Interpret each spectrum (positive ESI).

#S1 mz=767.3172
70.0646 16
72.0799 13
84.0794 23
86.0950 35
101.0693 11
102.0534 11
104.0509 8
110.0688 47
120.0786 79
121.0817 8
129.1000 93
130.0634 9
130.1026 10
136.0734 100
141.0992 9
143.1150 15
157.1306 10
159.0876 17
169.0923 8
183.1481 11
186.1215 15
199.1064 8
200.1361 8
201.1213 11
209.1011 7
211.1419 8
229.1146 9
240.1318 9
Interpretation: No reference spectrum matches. Formula: undetermined. Low-mass fragments fit 102.0534 C4H8NO2+, 101.0693 C4H9N2O+, 86.0950 C5H12N+, 84.0794 C5H10N+, 72.0799 C4H10N+, 70.0646 C4H8N+. tR 280 s.

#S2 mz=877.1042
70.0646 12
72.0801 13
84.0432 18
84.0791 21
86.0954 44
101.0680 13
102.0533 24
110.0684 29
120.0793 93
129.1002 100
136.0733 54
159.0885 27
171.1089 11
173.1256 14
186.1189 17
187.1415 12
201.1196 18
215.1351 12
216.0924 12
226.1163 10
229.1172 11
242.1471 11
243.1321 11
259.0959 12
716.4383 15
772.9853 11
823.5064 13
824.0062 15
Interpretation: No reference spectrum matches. Formula: undetermined. Low-mass fragments fit 102.0533 C4H8NO2+, 86.0954 C5H12N+, 84.0791 C5H10N+, 72.0801 C4H10N+, 70.0646 C4H8N+. tR 281 s.

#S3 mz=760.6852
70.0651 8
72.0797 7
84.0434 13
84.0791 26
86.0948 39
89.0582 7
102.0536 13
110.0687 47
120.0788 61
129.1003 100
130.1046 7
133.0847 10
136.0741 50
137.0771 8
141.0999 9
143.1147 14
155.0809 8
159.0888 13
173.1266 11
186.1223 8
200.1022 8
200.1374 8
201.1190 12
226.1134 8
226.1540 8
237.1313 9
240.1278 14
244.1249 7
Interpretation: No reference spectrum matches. Formula: undetermined. Low-mass fragments fit 102.0536 C4H8NO2+, 89.0582 C4H9O2+, 86.0948 C5H12N+, 84.0791 C5H10N+, 72.0797 C4H10N+, 70.0651 C4H8N+. tR 283 s.

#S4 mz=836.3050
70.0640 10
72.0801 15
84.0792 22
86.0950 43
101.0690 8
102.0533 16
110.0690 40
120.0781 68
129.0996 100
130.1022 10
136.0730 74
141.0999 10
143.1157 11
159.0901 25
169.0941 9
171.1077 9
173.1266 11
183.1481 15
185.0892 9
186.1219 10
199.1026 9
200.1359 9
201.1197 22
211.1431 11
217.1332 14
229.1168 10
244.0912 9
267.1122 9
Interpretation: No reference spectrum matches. Formula: undetermined. Low-mass fragments fit 102.0533 C4H8NO2+, 101.0690 C4H9N2O+, 86.0950 C5H12N+, 84.0792 C5H10N+, 72.0801 C4H10N+, 70.0640 C4H8N+. tR 278 s.

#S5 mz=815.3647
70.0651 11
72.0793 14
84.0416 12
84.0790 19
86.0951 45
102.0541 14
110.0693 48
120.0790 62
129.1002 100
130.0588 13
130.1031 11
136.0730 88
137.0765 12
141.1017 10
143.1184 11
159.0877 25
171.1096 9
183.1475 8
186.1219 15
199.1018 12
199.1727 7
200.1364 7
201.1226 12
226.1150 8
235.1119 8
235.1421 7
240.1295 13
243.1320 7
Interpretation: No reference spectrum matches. Formula: undetermined. Low-mass fragments fit 102.0541 C4H8NO2+, 86.0951 C5H12N+, 84.0790 C5H10N+, 72.0793 C4H10N+, 70.0651 C4H8N+. tR 281 s.

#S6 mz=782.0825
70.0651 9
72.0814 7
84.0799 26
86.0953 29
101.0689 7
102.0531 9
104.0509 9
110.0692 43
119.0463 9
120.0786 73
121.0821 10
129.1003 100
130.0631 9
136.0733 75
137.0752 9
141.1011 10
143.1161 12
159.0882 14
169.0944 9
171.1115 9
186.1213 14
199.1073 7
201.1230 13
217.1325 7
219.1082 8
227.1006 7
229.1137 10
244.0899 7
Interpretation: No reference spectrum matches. Formula: undetermined. Low-mass fragments fit 102.0531 C4H8NO2+, 101.0689 C4H9N2O+, 86.0953 C5H12N+, 84.0799 C5H10N+, 72.0814 C4H10N+, 70.0651 C4H8N+. tR 279 s.

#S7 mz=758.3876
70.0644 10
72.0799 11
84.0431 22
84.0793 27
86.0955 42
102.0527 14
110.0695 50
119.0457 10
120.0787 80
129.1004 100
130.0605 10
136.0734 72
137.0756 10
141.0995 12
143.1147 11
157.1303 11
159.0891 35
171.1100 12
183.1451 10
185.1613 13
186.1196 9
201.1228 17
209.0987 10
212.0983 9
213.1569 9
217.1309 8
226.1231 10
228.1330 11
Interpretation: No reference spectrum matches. Formula: undetermined. Low-mass fragments fit 86.0955 C5H12N+, 84.0793 C5H10N+, 72.0799 C4H10N+, 70.0644 C4H8N+. tR 280 s.

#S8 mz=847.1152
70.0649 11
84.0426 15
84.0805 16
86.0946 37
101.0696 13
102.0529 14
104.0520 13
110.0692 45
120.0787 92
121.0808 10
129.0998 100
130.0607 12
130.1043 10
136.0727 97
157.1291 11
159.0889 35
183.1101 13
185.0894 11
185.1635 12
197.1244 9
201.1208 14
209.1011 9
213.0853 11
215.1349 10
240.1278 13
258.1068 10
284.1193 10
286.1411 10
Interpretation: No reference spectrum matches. Formula: undetermined. Low-mass fragments fit 102.0529 C4H8NO2+, 101.0696 C4H9N2O+, 86.0946 C5H12N+, 84.0805 C5H10N+, 70.0649 C4H8N+. tR 282 s.

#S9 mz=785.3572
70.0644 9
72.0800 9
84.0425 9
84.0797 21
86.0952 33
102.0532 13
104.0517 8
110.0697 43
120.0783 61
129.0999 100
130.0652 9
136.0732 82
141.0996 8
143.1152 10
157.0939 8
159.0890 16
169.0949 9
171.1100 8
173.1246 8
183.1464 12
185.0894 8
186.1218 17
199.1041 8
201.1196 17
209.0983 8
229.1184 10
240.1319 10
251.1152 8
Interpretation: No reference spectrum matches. Formula: undetermined. Low-mass fragments fit 102.0532 C4H8NO2+, 86.0952 C5H12N+, 84.0797 C5H10N+, 72.0800 C4H10N+, 70.0644 C4H8N+. tR 279 s.

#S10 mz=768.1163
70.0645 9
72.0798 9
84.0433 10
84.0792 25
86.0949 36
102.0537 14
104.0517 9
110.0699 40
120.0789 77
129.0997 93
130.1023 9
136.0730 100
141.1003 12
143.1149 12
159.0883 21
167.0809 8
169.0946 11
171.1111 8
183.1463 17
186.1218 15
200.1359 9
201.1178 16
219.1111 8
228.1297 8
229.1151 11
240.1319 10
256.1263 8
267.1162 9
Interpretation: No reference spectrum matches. Formula: undetermined. Low-mass fragments fit 102.0537 C4H8NO2+, 86.0949 C5H12N+, 84.0792 C5H10N+, 72.0798 C4H10N+, 70.0645 C4H8N+. tR 279 s.

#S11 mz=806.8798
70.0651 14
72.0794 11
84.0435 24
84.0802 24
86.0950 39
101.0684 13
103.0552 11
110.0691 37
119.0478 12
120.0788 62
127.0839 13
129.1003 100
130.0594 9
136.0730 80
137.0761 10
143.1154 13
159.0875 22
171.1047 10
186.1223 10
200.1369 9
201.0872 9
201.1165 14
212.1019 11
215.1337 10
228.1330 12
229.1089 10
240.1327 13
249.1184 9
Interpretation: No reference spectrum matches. Formula: undetermined. Low-mass fragments fit 86.0950 C5H12N+, 84.0802 C5H10N+, 72.0794 C4H10N+, 70.0651 C4H8N+. tR 280 s.

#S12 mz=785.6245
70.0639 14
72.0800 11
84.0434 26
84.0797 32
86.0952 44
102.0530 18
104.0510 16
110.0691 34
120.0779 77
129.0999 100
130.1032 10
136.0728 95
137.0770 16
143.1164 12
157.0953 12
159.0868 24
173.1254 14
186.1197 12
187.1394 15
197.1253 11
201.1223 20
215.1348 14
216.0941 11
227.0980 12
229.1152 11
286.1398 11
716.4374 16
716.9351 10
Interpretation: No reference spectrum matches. Formula: undetermined. Low-mass fragments fit 102.0530 C4H8NO2+, 86.0952 C5H12N+, 84.0797 C5H10N+, 72.0800 C4H10N+, 70.0639 C4H8N+. tR 282 s.

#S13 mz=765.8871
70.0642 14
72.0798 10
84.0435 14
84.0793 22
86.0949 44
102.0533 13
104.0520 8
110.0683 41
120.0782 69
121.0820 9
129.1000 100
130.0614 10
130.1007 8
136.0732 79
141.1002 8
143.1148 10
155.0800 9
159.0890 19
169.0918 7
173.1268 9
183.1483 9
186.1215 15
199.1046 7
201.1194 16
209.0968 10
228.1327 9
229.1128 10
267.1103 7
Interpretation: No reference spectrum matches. Formula: undetermined. Low-mass fragments fit 102.0533 C4H8NO2+, 86.0949 C5H12N+, 84.0793 C5H10N+, 72.0798 C4H10N+, 70.0642 C4H8N+. tR 280 s.

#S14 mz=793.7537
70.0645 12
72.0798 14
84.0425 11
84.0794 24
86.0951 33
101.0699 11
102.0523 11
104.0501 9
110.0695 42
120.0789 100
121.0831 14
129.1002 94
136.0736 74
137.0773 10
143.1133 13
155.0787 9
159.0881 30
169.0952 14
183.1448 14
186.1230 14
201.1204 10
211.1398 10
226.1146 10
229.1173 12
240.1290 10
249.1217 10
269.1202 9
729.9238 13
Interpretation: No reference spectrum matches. Formula: undetermined. Low-mass fragments fit 101.0699 C4H9N2O+, 86.0951 C5H12N+, 84.0794 C5H10N+, 72.0798 C4H10N+, 70.0645 C4H8N+. tR 278 s.

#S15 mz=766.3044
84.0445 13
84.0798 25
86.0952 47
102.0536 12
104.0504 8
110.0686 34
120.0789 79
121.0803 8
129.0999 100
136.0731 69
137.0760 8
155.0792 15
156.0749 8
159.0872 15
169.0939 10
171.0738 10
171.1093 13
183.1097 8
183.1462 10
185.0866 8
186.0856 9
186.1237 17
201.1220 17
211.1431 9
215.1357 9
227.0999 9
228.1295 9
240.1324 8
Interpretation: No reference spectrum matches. Formula: undetermined. Low-mass fragments fit 102.0536 C4H8NO2+, 86.0952 C5H12N+, 84.0798 C5H10N+. tR 282 s.

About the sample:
Organism or sample type: Homo sapiens
MS platform: impact
Material: intestinal biopsy
Clinical group: inflammatory bowel disease
